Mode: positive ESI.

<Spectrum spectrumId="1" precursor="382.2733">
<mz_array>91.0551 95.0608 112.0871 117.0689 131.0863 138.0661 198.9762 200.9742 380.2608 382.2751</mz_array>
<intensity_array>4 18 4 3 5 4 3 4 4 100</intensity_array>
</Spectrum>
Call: Ion formula probably C25H36NO2+. A better scan would help confirm this. Elutes at 412 s.

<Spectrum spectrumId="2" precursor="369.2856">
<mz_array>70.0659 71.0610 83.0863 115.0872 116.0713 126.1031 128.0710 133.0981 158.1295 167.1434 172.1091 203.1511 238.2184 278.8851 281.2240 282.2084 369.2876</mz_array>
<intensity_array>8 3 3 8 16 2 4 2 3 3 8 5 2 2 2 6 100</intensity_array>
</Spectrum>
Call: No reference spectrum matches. Ranked ion formulas (unconfirmed): C19H37N4O3+, score 0.60. If right, neutral C19H36N4O3, [M+H]+. If C19H37N4O3+: fragments: 281.2240 C16H29N2O2+, 203.1511 C8H19N4O2+, 172.1091 C7H14N3O2+, 167.1434 C11H19O+, 158.1295 C7H16N3O+, 133.0981 C5H13N2O2+, 128.0710 C6H10NO2+, 126.1031 C6H12N3+, 116.0713 C5H10NO2+, 115.0872 C5H11N2O+, 83.0863 C6H11+, 71.0610 C3H7N2+, 70.0659 C4H8N+. Elutes at 413 s.

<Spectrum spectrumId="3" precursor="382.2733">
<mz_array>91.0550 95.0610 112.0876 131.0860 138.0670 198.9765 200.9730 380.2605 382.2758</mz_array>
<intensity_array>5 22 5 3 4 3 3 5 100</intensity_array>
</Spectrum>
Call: Ion formula probably C25H36NO2+. A better scan would help confirm this. Elutes at 414 s.

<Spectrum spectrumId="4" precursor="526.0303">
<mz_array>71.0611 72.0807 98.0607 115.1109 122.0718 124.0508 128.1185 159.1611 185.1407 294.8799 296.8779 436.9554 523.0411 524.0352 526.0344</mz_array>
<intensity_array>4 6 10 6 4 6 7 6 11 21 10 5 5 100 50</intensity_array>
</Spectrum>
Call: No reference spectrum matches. No formula scored well. By mass alone: 159.1611 C7H19N4+, 98.0607 C5H8NO+, 72.0807 C4H10N+. Elutes at 414 s.

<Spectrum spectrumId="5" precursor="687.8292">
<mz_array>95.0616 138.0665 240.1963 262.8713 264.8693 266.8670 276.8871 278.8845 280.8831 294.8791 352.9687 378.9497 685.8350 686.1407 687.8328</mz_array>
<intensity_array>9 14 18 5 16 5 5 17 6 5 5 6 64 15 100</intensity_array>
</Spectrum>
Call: Likely inorganic or metal-containing ion. Elutes at 414 s.

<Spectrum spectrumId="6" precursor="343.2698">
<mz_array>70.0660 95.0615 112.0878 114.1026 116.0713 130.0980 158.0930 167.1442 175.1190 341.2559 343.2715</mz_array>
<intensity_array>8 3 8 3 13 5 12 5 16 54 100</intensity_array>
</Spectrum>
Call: Ion C17H35N4O3+, likely [M+H]+ of C17H34N4O3; structure open. Likely class: Carboxylic acids and derivatives. Elutes at 415 s.
Peaks: 343.2715: precursor | 175.1190: C6H15N4O2+ | 158.0930: C6H12N3O2+ | 130.0980: C5H12N3O+ | 116.0713: C5H10NO2+ | 114.1026: C5H12N3+ | 112.0878: C5H10N3+ | 70.0660: C4H8N+

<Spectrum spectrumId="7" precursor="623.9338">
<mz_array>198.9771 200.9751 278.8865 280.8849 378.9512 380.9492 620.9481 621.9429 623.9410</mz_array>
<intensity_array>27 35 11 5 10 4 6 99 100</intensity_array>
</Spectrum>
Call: Likely inorganic or metal-containing ion. Elutes at 417 s.

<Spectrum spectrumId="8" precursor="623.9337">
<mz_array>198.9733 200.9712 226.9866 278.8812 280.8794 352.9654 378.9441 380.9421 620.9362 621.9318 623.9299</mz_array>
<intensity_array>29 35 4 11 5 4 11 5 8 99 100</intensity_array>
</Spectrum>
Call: Likely inorganic or metal-containing ion. A better scan would help confirm this. Elutes at 420 s.

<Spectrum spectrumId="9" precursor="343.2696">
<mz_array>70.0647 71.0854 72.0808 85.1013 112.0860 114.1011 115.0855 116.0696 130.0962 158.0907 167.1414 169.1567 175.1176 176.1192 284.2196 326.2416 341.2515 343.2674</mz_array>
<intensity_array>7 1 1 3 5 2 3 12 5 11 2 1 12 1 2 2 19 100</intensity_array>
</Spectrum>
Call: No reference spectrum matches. No formula scored well. By mass alone: 85.1013 C6H13+, 72.0808 C4H10N+, 71.0854 C5H11+, 70.0647 C4H8N+. Commonly read as 70.0647 (proline immonium), though other structures fit. Elutes at 420 s.

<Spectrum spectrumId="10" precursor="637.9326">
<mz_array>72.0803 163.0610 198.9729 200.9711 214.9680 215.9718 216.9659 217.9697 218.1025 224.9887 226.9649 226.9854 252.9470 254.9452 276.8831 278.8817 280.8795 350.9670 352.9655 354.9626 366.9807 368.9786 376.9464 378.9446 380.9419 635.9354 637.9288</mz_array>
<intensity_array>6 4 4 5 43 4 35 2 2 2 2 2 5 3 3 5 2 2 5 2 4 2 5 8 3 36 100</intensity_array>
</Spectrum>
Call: Likely inorganic or metal-containing ion. A better scan would help confirm this. Elutes at 420 s.

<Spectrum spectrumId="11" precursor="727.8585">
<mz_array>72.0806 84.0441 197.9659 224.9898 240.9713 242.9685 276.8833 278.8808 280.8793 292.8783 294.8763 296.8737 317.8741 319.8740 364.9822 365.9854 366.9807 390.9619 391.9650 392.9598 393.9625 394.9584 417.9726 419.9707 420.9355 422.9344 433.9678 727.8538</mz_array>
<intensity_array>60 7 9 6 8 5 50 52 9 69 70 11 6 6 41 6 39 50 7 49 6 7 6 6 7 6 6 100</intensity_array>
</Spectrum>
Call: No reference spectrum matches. No formula scored well. By mass alone: 84.0441 C4H6NO+, 72.0806 C4H10N+. Elutes at 421 s.

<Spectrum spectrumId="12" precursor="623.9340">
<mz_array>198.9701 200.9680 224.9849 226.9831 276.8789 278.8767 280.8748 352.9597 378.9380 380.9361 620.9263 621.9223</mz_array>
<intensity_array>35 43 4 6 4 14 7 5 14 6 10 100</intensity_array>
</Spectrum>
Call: Likely inorganic or metal-containing ion. A better scan would help confirm this. Elutes at 422 s.

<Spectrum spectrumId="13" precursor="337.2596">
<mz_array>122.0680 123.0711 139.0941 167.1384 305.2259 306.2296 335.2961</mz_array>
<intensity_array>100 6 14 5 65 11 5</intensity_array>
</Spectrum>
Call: Ion formula probably C18H33N4O2+. This ion alone may not settle the call. Some main peaks are unassigned, so the spectrum may be mixed. Elutes at 422 s.

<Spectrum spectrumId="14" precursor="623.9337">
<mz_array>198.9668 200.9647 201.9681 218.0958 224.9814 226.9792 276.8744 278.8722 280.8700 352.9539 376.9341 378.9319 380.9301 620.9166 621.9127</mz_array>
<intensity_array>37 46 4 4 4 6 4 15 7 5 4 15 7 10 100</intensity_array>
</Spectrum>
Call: Likely inorganic or metal-containing ion. A better scan would help confirm this. Elutes at 424 s.

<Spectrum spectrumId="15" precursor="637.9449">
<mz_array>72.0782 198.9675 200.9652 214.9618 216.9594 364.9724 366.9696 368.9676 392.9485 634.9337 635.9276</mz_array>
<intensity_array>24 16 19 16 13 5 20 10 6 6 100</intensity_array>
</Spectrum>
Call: Likely inorganic or metal-containing ion. Elutes at 426 s.

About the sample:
Species: Verongula (sponge)
Sample metadata: extract: dichloromethane-methanol (1:1); setting: Florida Keys; material: frozen sponge tissue; method: C18 reversed phase, positive ESI, Bruker ImpactII Qq-TOF
Data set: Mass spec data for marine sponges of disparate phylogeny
